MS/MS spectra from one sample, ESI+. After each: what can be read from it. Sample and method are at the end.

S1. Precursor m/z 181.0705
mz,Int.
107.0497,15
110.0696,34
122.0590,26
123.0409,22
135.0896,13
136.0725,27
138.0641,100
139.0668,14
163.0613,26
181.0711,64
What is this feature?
[M+H]+ of C7H8N4O2; best candidate, uncertain: Theobromine, Cn1cnc2c1c(=O)[nH]c(=O)n2C. This scan alone may not settle the call. Observed at 0.5 min.
Ranked candidates for C7H8N4O2 [M+H]+: Theobromine, Cn1cnc2c1c(=O)[nH]c(=O)n2C, p=0.52 | other, p=0.48
Peaks: m/z 110.0696 C5H8N3+ | m/z 123.0409 C5H5N3O+• | m/z 136.0725 C6H8N4+• | m/z 138.0641 C6H8N3O+ | m/z 181.0711 C7H9N4O2+ (precursor)

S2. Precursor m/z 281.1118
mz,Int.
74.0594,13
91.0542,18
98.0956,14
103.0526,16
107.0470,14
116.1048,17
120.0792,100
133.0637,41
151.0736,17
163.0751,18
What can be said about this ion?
Ion C13H17N2O5+, likely [M+H]+ of C13H16N2O5; structure open. This scan alone may not settle the call. Observed at 1.1 min.
Peaks: m/z 74.0594 C3H8NO+ | m/z 91.0542 C7H7+ | m/z 98.0956 C6H12N+ | m/z 103.0526 C8H7+ | m/z 120.0792 C8H10N+ | m/z 133.0637 C9H9O+ | m/z 151.0736 C9H11O2+

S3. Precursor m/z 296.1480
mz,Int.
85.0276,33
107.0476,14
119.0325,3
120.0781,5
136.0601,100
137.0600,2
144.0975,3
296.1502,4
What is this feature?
Candidate ion formulas, none certain: C15H22NO5+ (score 0.83, explains 77%). If C15H22NO5+: fragments: 136.0601 C4H10NO4+, 107.0476 C7H7O+, 85.0276 C4H5O2+. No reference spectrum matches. Observed at 1.0 min.

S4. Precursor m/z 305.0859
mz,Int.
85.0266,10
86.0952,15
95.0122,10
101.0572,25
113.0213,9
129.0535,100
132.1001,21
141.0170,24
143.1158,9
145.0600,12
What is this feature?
Mass differences fit C6H8O6 to 129.0535. Fragments with one fitting formula: 145.0600 C5H9N2O3+, 129.0535 C6H9O3+, 95.0122 C5H3O2+, 86.0952 C5H12N+. No confident formula. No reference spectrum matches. Observed at 0.7 min.

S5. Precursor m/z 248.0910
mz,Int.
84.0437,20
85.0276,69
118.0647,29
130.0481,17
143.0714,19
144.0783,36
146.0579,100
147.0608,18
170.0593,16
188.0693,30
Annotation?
Tentative composition C13H14NO4+. Observed at 1.4 min.
Peaks: m/z 84.0437 C4H6NO+ | m/z 85.0276 C4H5O2+ | m/z 118.0647 C8H8N+ | m/z 130.0481 C5H8NO3+ | m/z 143.0714 C10H9N+• | m/z 146.0579 C9H8NO+ | m/z 170.0593 C11H8NO+ | m/z 188.0693 C11H10NO2+

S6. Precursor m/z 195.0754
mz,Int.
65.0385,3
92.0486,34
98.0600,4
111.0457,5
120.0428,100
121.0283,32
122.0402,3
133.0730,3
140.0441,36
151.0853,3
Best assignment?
Likely 4-Aminohippuric acid, Nc1ccc(C(=O)NCC(=O)O)cc1 (C9H10N2O3, [M+H]+). Likely class: Benzene and substituted derivatives. Observed at 0.7 min.
Ranked candidates for C9H10N2O3 [M+H]+: 4-Aminohippuric acid, Nc1ccc(C(=O)NCC(=O)O)cc1, p=0.79 | other, p=0.21
Peaks: m/z 92.0486 C6H6N+ (piece *c1ccc(N)cc1) | m/z 120.0428 C7H6NO+ (piece *C(=O)c1ccc(N)cc1) | m/z 121.0283 C7H5O2+

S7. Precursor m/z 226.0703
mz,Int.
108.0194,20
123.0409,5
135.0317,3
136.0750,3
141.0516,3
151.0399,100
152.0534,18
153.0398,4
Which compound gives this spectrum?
The ion is C10H12NO5+. Observed at 1.0 min.

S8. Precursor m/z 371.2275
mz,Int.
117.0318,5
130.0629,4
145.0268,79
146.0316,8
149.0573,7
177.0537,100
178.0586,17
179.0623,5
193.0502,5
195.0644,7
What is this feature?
Tentative composition C16H35O9+. This ion alone may not settle the call. Observed at 2.8 min.
Peaks: m/z 117.0318 C8H5O+ | m/z 145.0268 C9H5O2+ | m/z 177.0537 C10H9O3+ | m/z 195.0644 C10H11O4+

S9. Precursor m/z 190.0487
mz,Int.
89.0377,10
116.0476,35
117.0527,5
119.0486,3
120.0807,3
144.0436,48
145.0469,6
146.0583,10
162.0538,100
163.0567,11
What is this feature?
Likely Kynurenic acid, O=C(O)c1cc(=O)c2ccccc2[nH]1 (C10H7NO3, [M+H]+). Observed at 1.2 min.
Ranked candidates for C10H7NO3 [M+H]+: Kynurenic acid, O=C(O)c1cc(=O)c2ccccc2[nH]1, p=0.78 | 8-hydroxy-2-quinolinecarboxylic acid, O=C(O)c1ccc2cccc(O)c2n1, p=0.05 | other, p=0.17
Peaks: m/z 89.0377 C7H5+ | m/z 116.0476 C8H6N+ | m/z 144.0436 C9H6NO+ | m/z 146.0583 C9H8NO+ | m/z 162.0538 C9H8NO2+

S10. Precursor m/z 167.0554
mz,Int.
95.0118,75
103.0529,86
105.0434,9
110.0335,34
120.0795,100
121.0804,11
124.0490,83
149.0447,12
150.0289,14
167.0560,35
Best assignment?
Ion C6H7N4O2+, likely [M+H]+ of C6H6N4O2; structure open. Likely class: Imidazopyrimidines. Observed at 0.4 min.
Ranked candidates for C6H6N4O2 [M+H]+: 3-Methylxanthine, Cn1c(=O)[nH]c(=O)c2[nH]cnc21, p=0.17 | 7-methylxanthine, Cn1cnc2nc(O)nc(O)c21, p=0.09 | 1-Methylxanthine, Cn1c(=O)[nH]c2nc[nH]c2c1=O, p=0.07 | 2-methoxy-1,7-dihydropurin-6-one, COc1nc2nc[nH]c2c(=O)[nH]1, p=0.03 | other, p=0.64
Peaks: m/z 110.0335 C4H4N3O+ | m/z 124.0490 C5H6N3O+ | m/z 149.0447 C6H5N4O+ | m/z 150.0289 C6H4N3O2+ | m/z 167.0560 C6H7N4O2+ (precursor)

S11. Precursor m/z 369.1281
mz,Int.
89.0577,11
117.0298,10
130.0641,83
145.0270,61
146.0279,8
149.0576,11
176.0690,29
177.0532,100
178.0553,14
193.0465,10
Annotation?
Ion C16H21N2O8+, likely [M+NH4]+ of C16H17NO8; structure open. Observed at 2.8 min.
Ranked candidates for C16H17NO8 [M+NH4]+: Indolylacetylglucuronide, O=C(Cc1c[nH]c2ccccc12)OC1OC(C(=O)O)C(O)C(O)C1O, p=0.13 | O=C(O)Cc1cn(C2OC(C(=O)O)C(O)C(O)C2O)c2ccccc12 (in silico), p=0.04 | other, p=0.83
Peaks: m/z 130.0641 C9H8N+ | m/z 145.0270 C9H5O2+ | m/z 149.0576 C9H9O2+ | m/z 176.0690 C10H10NO2+ | m/z 177.0532 C10H9O3+

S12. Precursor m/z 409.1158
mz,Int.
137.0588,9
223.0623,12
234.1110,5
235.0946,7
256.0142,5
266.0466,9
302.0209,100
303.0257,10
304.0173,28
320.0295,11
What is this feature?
Tentative composition C19H22ClN2O6+. Much of the strong signal is not assigned to this ion. Observed at 3.0 min.

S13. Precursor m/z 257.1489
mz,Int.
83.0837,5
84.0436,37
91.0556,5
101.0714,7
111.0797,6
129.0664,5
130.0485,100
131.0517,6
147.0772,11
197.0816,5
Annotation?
Ion C12H21N2O4+, likely [M+H]+ of C12H20N2O4; structure open. Likely class: Carboxylic acids and derivatives. Observed at 2.9 min.
Ranked candidates for C12H20N2O4 [M+H]+: N(2)-[(2E)-3-methylhex-2-enoyl]-glutamine, CCCC(C)=CC(=O)NC(CCC(N)=O)C(=O)O, p=0.17 | 5-amino-2-(hept-2-enoylamino)-5-oxopentanoic acid, CCCCC=CC(=O)NC(CCC(N)=O)C(=O)O (in silico), p=0.06 | other, p=0.77
Peaks: m/z 84.0436 C4H6NO+ | m/z 111.0797 C7H11O+ | m/z 130.0485 C5H8NO3+

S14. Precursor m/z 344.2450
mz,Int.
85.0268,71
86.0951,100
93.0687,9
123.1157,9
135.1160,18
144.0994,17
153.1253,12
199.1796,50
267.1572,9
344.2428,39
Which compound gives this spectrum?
Fragments with one fitting formula: 135.1160 C10H15+, 123.1157 C9H15+, 93.0687 C7H9+, 86.0951 C5H12N+. Possible markers: 86.0951 (leucine or isoleucine immonium). No confident formula. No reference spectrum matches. Observed at 3.4 min.

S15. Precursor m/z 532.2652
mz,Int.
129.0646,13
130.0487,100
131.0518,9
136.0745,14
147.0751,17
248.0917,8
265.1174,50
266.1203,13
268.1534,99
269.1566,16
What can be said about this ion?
Fragments with one fitting formula: 147.0751 C5H11N2O3+, 136.0745 C8H10NO+, 130.0487 C5H8NO3+, 129.0646 C5H9N2O2+. No confident formula. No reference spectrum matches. Observed at 1.7 min.

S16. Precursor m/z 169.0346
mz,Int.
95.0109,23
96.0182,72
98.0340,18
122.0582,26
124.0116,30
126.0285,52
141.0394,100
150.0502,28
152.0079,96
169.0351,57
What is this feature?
Likely Uric acid, O=c1[nH]c(=O)c2[nH]c(O)nc2[nH]1 (C5H4N4O3, [M+H]+). Likely class: Imidazopyrimidines. Observed at 0.3 min.
Ranked candidates for C5H4N4O3 [M+H]+: Uric acid, O=c1[nH]c(=O)c2[nH]c(O)nc2[nH]1, p=0.82 | 2,4-dihydro-1H-pyrazolo[4,3-d]pyrimidine-3,5,7-trione, O=c1[nH]c(=O)c2[nH][nH]c(=O)c2[nH]1, p=0.04 | other, p=0.14
Peaks: m/z 95.0109 C3HN3O+• | m/z 96.0182 C3H2N3O+ | m/z 98.0340 C3H4N3O+ | m/z 126.0285 C4H4N3O2+ | m/z 141.0394 C4H5N4O2+ | m/z 169.0351 C5H5N4O3+ (precursor)

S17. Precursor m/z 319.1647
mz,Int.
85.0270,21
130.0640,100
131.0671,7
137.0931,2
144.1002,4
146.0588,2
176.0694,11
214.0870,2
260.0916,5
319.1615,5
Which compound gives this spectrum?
[M+H]+ of C17H22N2O4; best candidate, uncertain: C[N+](C)(C)CC(CC(=O)[O-])OC(=O)Cc1c[nH]c2ccccc12. Observed at 2.8 min.
Ranked candidates for C17H22N2O4 [M+H]+: C[N+](C)(C)CC(CC(=O)[O-])OC(=O)Cc1c[nH]c2ccccc12, p=0.64 | other, p=0.36
Peaks: m/z 85.0270 C4H5O2+ | m/z 130.0640 C9H8N+ | m/z 176.0694 C10H10NO2+ | m/z 319.1615 C17H23N2O4+ (precursor)

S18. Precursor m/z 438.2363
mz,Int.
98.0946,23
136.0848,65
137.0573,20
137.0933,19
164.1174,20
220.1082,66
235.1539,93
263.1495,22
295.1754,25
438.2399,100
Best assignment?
No confident formula. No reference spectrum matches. Observed at 2.9 min.

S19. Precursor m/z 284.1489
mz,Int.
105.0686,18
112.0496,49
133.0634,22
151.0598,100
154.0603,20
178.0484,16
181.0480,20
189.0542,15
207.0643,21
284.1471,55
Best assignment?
Fragments with one fitting formula: 112.0496 C4H6N3O+, 105.0686 C8H9+. No confident formula. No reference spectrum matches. Observed at 0.5 min.

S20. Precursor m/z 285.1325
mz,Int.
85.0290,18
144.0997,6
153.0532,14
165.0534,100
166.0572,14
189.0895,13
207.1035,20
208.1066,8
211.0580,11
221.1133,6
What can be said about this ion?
Ion C14H21O6+, likely [M+H]+ of C14H20O6; structure open. This scan alone may not settle the call. Observed at 3.5 min.
Peaks: m/z 153.0532 C8H9O3+ | m/z 165.0534 C9H9O3+ | m/z 189.0895 C12H13O2+ | m/z 211.0580 C10H11O5+

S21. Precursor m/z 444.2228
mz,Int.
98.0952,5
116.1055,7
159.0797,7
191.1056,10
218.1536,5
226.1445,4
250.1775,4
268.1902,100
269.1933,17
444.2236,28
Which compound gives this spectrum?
The ion is C21H34NO9+. Observed at 3.0 min.

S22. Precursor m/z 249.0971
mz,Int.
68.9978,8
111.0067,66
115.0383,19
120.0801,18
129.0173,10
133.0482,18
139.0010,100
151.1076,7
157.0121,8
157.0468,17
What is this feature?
Fragments with one fitting formula: 129.0173 C5H5O4+, 120.0801 C8H10N+, 115.0383 C5H7O3+. Possible markers: 120.0801 (phenylalanine immonium). No confident formula. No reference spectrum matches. Observed at 2.9 min.

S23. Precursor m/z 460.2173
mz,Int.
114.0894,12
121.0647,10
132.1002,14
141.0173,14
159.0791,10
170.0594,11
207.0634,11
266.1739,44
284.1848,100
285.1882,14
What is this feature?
Ion C21H34NO10+, likely [M+H]+ of C21H33NO10; structure open. Observed at 3.3 min.

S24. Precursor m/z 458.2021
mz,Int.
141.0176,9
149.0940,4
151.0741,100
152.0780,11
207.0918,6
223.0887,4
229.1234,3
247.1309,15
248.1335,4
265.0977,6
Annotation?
Ion C21H32NO10+, likely [M+NH4]+ of C21H28O10; structure open. Likely class: Organooxygen compounds. This scan alone may not settle the call. Observed at 3.7 min.
Ranked candidates for C21H28O10 [M+NH4]+: gamma-CEHC glucuronide, Cc1c(OC2OC(C(=O)O)C(O)C(O)C2O)cc2c(c1C)OC(C)(CCC(=O)O)CC2, p=0.15 | other, p=0.85
Peaks: m/z 141.0176 C6H5O4+ | m/z 149.0940 C10H13O+ | m/z 151.0741 C9H11O2+ | m/z 247.1309 C15H19O3+

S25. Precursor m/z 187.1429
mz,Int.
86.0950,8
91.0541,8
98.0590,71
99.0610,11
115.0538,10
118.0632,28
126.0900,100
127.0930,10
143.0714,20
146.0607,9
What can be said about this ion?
Fragments with one fitting formula: 86.0950 C5H12N+. Candidate ion formulas, none certain: C9H19N2O2+ (score 0.08, explains 44%). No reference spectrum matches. Observed at 0.6 min.

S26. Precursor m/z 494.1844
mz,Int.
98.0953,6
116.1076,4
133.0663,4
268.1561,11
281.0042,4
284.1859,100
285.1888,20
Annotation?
Fragments with one fitting formula: 98.0953 C6H12N+. No confident formula. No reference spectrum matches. Observed at 1.9 min.

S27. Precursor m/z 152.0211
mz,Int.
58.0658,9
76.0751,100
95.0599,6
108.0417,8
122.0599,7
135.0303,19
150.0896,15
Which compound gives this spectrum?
No confident formula. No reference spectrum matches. Observed at 0.2 min.

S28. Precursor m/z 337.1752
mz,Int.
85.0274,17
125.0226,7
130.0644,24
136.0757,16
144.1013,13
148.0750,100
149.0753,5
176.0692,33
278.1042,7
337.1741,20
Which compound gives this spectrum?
Tentative composition C17H25N2O5+. Observed at 2.9 min.
Ranked candidates for C17H24N2O5 [M+H]+: C[N+](C)(C)CC(CC(=O)[O-])OC(=O)CCC(=O)Nc1ccccc1 (in silico), p=0.14 | other, p=0.86
Peaks: m/z 85.0274 C4H5O2+ | m/z 125.0226 C6H5O3+ | m/z 130.0644 C9H8N+ | m/z 144.1013 C7H14NO2+ | m/z 148.0750 C9H10NO+ | m/z 176.0692 C10H10NO2+ | m/z 337.1741 C17H25N2O5+ (precursor)

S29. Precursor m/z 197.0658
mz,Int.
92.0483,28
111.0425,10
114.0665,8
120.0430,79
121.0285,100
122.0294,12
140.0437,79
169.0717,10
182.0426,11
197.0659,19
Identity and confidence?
Tentative composition C7H9N4O3+. This scan alone may not settle the call. Observed at 0.6 min.

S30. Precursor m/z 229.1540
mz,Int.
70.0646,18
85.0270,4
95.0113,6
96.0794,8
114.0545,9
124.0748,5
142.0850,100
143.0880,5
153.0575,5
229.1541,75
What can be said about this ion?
[M]+ of C11H21N2O3; best candidate, uncertain: Tmap, CC(C(=O)N1CCCC1C(=O)[O-])[N+](C)(C)C. Observed at 0.4 min.
Ranked candidates: Tmap, CC(C(=O)N1CCCC1C(=O)[O-])[N+](C)(C)C as [M]+, p=0.67 | C[N+](C)(C)CCC(=O)N1CCCC1C(=O)O as [M]+ (in silico), p=0.03 | other, p=0.30
Peaks: m/z 70.0646 C4H8N+ | m/z 95.0113 C5H3O2+ | m/z 96.0794 C6H10N+ | m/z 114.0545 C5H8NO2+ | m/z 124.0748 C7H10NO+ | m/z 142.0850 C7H12NO2+ | m/z 229.1541 C11H21N2O3+ (precursor)

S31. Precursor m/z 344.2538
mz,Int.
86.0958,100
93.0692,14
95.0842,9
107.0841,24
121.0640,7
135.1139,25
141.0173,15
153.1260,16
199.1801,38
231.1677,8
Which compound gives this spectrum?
Ion C17H34N3O4+, likely [M+H]+ of C17H33N3O4; structure open. Observed at 3.5 min.
Peaks: m/z 86.0958 C5H12N+ | m/z 93.0692 C7H9+ | m/z 95.0842 C7H11+ | m/z 107.0841 C8H11+ | m/z 121.0640 C8H9O+ | m/z 141.0173 C6H5O4+ | m/z 153.1260 C10H17O+ | m/z 231.1677 C11H23N2O3+

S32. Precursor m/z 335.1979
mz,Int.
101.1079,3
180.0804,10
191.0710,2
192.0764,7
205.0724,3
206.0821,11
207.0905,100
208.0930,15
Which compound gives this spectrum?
[M+H]+ of C19H22N6; best candidate, uncertain: CN1CCN(Cc2ccc(-c3ccccc3-c3nn[nH]n3)cc2)CC1. This scan alone may not settle the call. Observed at 3.7 min.
Ranked candidates for C19H22N6 [M+H]+: CN1CCN(Cc2ccc(-c3ccccc3-c3nn[nH]n3)cc2)CC1, p=0.57 | other, p=0.43
Peaks: m/z 206.0821 C14H10N2+• | m/z 207.0905 C14H11N2+

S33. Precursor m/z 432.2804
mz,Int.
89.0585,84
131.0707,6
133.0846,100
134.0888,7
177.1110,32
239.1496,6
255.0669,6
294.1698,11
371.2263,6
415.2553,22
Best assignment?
[M+NH4]+ of C18H38O10; best candidate, uncertain: Nonaethylene glycol, OCCOCCOCCOCCOCCOCCOCCOCCOCCO. This scan alone may not settle the call. Observed at 2.9 min.
Ranked candidates for C18H38O10 [M+NH4]+: Nonaethylene glycol, OCCOCCOCCOCCOCCOCCOCCOCCOCCO, p=0.61 | other, p=0.39
Peaks: m/z 89.0585 C4H9O2+ | m/z 133.0846 C6H13O3+ | m/z 177.1110 C8H17O4+ | m/z 371.2263 C16H35O9+

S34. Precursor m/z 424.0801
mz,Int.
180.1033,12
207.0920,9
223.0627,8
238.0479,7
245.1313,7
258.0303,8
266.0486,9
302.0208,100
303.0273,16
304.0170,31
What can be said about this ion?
Candidate ion formulas, none certain: C17H18N3O8S+ (score 0.71, explains 88%). If right, neutral C17H17N3O8S, [M+H]+. If C17H18N3O8S+: fragments: 302.0208 C13H8N3O4S+, 258.0303 C12H8N3O2S+. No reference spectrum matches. Observed at 3.6 min.

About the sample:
Organism: Homo sapiens
Acquired on: maXis
Treatment: storage in freezer for 1 month
Material: urine
Data set: Urine Storage Study 5.16.22
